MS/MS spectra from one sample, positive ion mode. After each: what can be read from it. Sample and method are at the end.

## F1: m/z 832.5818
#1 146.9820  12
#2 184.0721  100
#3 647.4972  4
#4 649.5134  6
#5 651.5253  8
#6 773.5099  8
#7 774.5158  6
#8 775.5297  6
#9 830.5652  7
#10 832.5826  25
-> Tentatively the lipid PC 40:7 (C48H82NO8P, [M+H]+). Confidence 0.56. Retention 624 s.
Assigned peaks: m/z 832.5826 C48H83NO8P+ (precursor); m/z 773.5099 C45H74O8P+; m/z 649.5134 C36H74O7P+; m/z 647.4972 C36H72O7P+

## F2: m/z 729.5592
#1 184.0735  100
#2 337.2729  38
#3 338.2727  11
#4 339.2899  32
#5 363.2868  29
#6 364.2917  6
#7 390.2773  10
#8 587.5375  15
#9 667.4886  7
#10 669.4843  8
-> The ion is C41H79NO7P+. The selected precursor is its M+1 isotope peak. Confidence 0.95. Retention 624 s.

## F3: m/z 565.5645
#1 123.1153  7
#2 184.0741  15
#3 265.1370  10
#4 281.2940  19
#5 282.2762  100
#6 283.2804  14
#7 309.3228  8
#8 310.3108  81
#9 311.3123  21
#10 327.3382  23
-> Ion formula probably C36H73N2O2+. Retention 624 s.

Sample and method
Source: Homo sapiens
MS platform: maXis
Method: Bruker maXis Impact II, C18 reversed-phase LC-MS/MS
Extract: ethyl acetate and methanol
Clinical group: cystic fibrosis
Material: sputum
Data set: Longitudinal CF Sputum Samples
Tags: Cystic Fibrosis
